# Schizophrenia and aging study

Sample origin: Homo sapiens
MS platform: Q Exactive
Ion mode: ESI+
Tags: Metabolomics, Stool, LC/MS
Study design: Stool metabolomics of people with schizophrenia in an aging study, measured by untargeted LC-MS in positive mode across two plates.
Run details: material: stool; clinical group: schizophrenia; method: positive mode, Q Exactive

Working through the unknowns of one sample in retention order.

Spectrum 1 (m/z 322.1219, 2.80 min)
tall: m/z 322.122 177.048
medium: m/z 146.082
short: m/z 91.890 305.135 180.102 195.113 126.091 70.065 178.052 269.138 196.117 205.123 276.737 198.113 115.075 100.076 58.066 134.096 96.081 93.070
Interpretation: Likely formula C15H19N3O3S ([M+H]+, ion C15H20N3O3S+). This scan alone may not settle the call.
Peaks: m/z 58.066 C3H8N+; m/z 70.065 C4H8N+; m/z 93.070 C7H9+; m/z 96.081 C6H10N+; m/z 100.076 C5H10NO+; m/z 115.075 C6H11O2+; m/z 126.091 C7H12NO+; m/z 134.096 C9H12N+; m/z 146.082 C6H12NO3+; m/z 177.048 C9H9N2S+; m/z 180.102 C10H14NO2+; m/z 195.113 C10H15N2O2+; m/z 196.117 C11H18NS+; m/z 198.113 C10H16NO3+; m/z 205.123 C13H17O2+; m/z 322.122 C15H20N3O3S+ (precursor)
Candidates for C15H19N3O3S [M+H]+, with the chance of each: O=C(O)COCCN1CCN(c2nsc3ccccc23)CC1 (in silico): 0.20; something else: 0.80

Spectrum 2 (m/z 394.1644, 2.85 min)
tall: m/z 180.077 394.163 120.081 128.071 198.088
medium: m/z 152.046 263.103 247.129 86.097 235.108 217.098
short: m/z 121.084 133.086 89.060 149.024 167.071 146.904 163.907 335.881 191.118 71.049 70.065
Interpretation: Low-mass fragments fit 167.071 C9H11O3+, 152.046 C6H6N3O2+, 133.086 C6H13O3+, 128.071 C6H10NO2+, 120.081 C8H10N+, 89.060 C4H9O2+, 86.097 C5H12N+, 71.049 C4H7O+. Often a marker: 120.081 (phenylalanine immonium); isomers are possible. Tentative formulas, best first: C15H28N3O7S+ (91% of fragment height). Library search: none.

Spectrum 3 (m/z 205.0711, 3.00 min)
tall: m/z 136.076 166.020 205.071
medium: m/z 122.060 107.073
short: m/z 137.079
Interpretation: Low-mass fragments fit 136.076 C8H10NO+, 122.060 C7H8NO+. Often a marker: 136.076 (tyrosine immonium); isomers are possible. No confident formula. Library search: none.

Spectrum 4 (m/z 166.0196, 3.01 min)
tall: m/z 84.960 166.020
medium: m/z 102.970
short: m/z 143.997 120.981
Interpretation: Reads as inorganic or metal-containing ion.

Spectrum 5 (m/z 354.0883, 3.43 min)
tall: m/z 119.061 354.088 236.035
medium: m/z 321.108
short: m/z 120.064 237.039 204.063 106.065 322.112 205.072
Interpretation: Likely Cc1c(OCC(F)(F)F)ccnc1CSc1nc2ccccc2[nH]1 (C16H14F3N3OS, [M+H]+).
Peaks: m/z 106.065 C7H8N+; m/z 119.061 C7H7N2+; m/z 204.063 C9H9F3NO+; m/z 321.108 C16H14F3N3O+•; m/z 354.088 C16H15F3N3OS+ (precursor)
Candidates for C16H14F3N3OS [M+H]+, with the chance of each: Cc1c(OCC(F)(F)F)ccnc1CSc1nc2ccccc2[nH]1: 0.82; something else: 0.18
